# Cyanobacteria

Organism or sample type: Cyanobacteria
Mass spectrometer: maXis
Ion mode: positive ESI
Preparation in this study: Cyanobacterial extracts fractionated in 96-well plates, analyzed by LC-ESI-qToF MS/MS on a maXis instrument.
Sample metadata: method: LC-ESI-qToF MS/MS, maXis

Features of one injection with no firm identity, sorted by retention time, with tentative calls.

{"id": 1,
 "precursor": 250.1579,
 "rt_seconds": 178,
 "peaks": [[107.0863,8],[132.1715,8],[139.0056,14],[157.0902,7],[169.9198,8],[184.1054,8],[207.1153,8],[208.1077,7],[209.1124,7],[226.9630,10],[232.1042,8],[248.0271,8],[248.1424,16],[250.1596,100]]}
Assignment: Tentative composition C18H20N+. This scan alone may not settle the call.

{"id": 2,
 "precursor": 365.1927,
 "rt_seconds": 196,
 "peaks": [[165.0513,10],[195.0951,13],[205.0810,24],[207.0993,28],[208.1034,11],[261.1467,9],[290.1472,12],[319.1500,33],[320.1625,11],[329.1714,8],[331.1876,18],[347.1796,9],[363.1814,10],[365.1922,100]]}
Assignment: Tentative composition C18H30NaO6+. This scan alone may not settle the call.

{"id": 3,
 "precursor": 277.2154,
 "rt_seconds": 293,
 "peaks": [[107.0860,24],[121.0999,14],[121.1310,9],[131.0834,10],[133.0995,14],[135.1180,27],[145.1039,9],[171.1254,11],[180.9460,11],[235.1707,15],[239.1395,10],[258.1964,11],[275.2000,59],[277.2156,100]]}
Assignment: Tentative composition C18H29O2+.

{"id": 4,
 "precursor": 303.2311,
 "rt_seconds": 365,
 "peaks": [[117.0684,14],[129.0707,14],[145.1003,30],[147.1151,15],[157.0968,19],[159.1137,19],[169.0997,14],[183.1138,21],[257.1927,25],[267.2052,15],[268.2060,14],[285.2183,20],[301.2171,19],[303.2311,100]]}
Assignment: The ion is C20H31O2+.

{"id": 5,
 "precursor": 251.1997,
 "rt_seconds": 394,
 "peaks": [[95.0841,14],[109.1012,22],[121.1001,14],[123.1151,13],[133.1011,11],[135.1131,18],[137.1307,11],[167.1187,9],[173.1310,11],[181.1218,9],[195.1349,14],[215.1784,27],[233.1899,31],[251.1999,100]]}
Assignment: Tentatively the lipid FA 16:3 (C16H26O2, [M+H]+). (p = 0.60).
Peak assignments: 251.1999 C16H27O2+ (precursor) | 233.1899 C16H25O+ (H2O lost) | 215.1784 C16H23+ (2 H2O lost) | 181.1218 C11H17O2+ (C5H10 lost) | 173.1310 C13H17+ (C3H10O2 lost) | 137.1307 C10H17+ | 133.1011 C10H13+ | 123.1151 C9H15+ | 121.1001 C9H13+ | 109.1012 C8H13+ | 95.0841 C7H11+

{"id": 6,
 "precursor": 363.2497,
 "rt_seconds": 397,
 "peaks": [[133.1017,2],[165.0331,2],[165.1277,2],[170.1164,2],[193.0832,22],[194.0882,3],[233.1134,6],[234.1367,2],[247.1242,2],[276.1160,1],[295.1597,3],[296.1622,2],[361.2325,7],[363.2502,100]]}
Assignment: Tentative composition C20H36NaO4+. (p = 0.58).
Peak assignments: 363.2502 C20H36NaO4+ (precursor) | 233.1134 C12H18NaO3+ | 193.0832 C9H14NaO3+ | 165.1277 C11H17O+ | 133.1017 C10H13+

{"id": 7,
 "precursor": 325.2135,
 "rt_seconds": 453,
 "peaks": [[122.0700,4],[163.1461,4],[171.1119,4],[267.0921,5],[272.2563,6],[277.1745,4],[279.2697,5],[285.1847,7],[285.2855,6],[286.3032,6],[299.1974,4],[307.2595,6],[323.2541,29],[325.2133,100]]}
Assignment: Tentative composition C20H30NaO2+. Another ion of the same compound would help confirm this.

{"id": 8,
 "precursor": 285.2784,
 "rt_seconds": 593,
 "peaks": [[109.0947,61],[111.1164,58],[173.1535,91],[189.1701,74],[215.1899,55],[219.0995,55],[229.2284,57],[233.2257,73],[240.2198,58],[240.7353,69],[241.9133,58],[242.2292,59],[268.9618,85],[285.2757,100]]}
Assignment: Tentative composition C18H37O2+. Some main peaks are unassigned, so the spectrum may be mixed.

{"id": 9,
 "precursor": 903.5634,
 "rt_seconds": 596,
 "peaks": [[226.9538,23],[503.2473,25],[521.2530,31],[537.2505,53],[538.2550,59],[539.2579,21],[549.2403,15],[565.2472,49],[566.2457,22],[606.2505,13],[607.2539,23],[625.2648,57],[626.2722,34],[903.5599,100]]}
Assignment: Ion C55H75N4O7+, likely [M+H]+ of C55H74N4O7; structure open. Class: Tetrapyrroles and derivatives. This scan alone may not settle the call. (p = 0.76).
Candidates for C55H74N4O7 [M+H]+, with the chance of each: C=Cc1c(C)c2cc3nc(c4c5nc(cc6[nH]c(cc1[nH]2)c(C)c6CC)C(C)=C5C(=O)OC4(O)C(=O)OC)C(CCC(=O)OCC=C(C)CCCC(C)CCCC(C)CCCC(C)C)C3C: 9% | CCC1=C(C)C2=NC1=CC1=C(C)C3=C(O)C(O)(C(=O)OC)C(=C4NC(=CC5=NC(=C2)C(C(C)=O)=C5C)C(C)C4CCC(=O)OCC=C(C)CCCC(C)CCCC(C)CCCC(C)C)C3=N1: 3% | something else: 88%
Peak assignments: 903.5599 C55H75N4O7+ (precursor) | 625.2648 C35H37N4O7+ | 607.2539 C35H35N4O6+ | 606.2505 C37H36NO7+ | 565.2472 C33H33N4O5+ | 537.2505 C32H33N4O4+

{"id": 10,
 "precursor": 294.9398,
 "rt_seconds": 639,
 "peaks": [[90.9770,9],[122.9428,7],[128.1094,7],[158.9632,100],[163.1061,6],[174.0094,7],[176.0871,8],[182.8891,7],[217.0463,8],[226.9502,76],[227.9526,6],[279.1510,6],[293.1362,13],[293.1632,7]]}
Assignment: Likely inorganic or metal-containing ion. (p = 0.80)
